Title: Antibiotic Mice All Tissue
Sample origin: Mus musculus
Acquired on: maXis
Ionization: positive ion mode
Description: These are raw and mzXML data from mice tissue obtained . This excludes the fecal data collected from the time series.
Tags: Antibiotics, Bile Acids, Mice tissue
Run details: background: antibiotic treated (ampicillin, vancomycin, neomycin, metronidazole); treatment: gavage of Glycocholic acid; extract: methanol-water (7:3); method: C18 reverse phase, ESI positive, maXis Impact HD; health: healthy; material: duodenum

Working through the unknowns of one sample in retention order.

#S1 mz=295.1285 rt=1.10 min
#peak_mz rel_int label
84.0438 82 C4H6NO+
84.0803 204 C5H10N+
86.0952 98 C5H12N+
87.0343 65
91.0537 191 C7H7+
103.0551 648 C8H7+ (C6H12N2O5 lost)
105.0698 218 C8H9+ (C6H10N2O5 lost)
107.0496 87 C7H7O+ (C7H12N2O4 lost)
110.0710 198
117.0568 79
120.0800 999 C8H10N+ (C6H9NO5 lost)
121.0831 180
130.0619 293
131.0524 96
132.0790 220 C9H10N+ (C5H9NO5 lost)
144.0819 101
156.0780 180
262.1099 65
C14H19N2O5+; most likely C14H18N2O5 as [M+H]+. No structure assigned. Likely class: Carboxylic acids and derivatives. (p = 0.87)

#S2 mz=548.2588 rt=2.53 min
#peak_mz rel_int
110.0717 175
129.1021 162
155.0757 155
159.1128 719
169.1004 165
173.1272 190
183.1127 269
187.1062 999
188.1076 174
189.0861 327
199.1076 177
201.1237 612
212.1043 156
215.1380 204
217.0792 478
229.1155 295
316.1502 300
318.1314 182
Low-mass fragments fit 169.1004 C13H13+.

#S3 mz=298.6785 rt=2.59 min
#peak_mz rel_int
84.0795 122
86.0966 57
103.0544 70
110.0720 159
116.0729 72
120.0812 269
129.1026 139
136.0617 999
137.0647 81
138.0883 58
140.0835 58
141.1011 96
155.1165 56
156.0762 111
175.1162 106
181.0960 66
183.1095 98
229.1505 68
Low-mass fragments fit 86.0966 C5H12N+, 84.0795 C5H10N+.

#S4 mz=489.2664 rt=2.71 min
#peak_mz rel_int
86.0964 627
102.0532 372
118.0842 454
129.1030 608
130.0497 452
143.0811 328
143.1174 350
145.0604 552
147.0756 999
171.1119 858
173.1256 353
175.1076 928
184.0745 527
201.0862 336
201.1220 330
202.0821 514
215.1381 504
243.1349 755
Low-mass fragments fit 130.0497 C5H8NO3+, 102.0532 C4H8NO2+, 86.0964 C5H12N+.

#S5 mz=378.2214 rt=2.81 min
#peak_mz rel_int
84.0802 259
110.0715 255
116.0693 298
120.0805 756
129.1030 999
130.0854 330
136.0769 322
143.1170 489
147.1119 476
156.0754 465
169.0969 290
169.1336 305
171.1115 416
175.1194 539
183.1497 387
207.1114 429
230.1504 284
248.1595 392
Low-mass fragments fit 169.1336 C9H17N2O+, 129.1030 C6H13N2O+, 120.0805 C8H10N+, 116.0693 C5H10NO2+, 84.0802 C5H10N+. Commonly read as 120.0805 (phenylalanine immonium), 84.0802 (lysine or pipecolate immonium), though other structures fit. Ranked ion formulas (unconfirmed): C16H32N3O7+ (95% of fragment height).

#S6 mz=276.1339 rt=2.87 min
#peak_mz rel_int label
84.0788 332
110.0711 296 C5H8N3+ (C9H10O3 lost)
115.0534 143 C9H7+ (C5H11N3O3 lost)
118.0641 720 C8H8N+ (C6H10N2O3 lost)
120.0831 202
130.0656 219 C9H8N+ (C5H10N2O3 lost)
132.0805 271 C9H10N+ (C5H8N2O3 lost)
136.0728 93
142.0659 184
143.0722 363
144.0796 408 C10H10N+ (C4H8N2O3 lost)
145.0885 90
146.0596 999 C9H8NO+ (C5H10N2O2 lost)
147.0632 230
159.0924 141
169.0741 114 C11H9N2+ (C3H9NO3 lost)
170.0573 405
188.0688 784 C11H10NO2+ (C3H8N2O lost)
[M+H]+ of C14H17N3O3; a weak lead is Alanyl-tryptophan, CC(N)C(=O)NC(Cc1c[nH]c2ccccc12)C(=O)O or something close to it. Likely class: Carboxylic acids and derivatives. (p = 0.64).
Possible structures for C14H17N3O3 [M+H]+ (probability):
- Alanyl-tryptophan, CC(N)C(=O)NC(Cc1c[nH]c2ccccc12)C(=O)O: 64%
- something else: 36%

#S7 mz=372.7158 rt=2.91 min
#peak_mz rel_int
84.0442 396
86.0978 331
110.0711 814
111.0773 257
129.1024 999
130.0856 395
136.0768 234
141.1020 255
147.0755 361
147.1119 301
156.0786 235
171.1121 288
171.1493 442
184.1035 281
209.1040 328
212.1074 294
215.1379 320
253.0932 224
Low-mass fragments fit 171.1493 C9H19N2O+, 129.1024 C6H13N2O+, 84.0442 C4H6NO+. Commonly read as 84.0442 (glutamate or glutamine fragment), though other structures fit.

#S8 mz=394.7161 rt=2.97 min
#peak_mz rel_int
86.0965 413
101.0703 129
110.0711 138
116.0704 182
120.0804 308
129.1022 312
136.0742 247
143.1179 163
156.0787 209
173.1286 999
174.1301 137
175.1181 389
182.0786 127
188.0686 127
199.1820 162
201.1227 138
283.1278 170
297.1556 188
Low-mass fragments fit 120.0804 C8H10N+, 116.0704 C5H10NO2+, 101.0703 C4H9N2O+, 86.0965 C5H12N+. Commonly read as 120.0804 (phenylalanine immonium), 86.0965 (leucine or isoleucine immonium), though other structures fit.
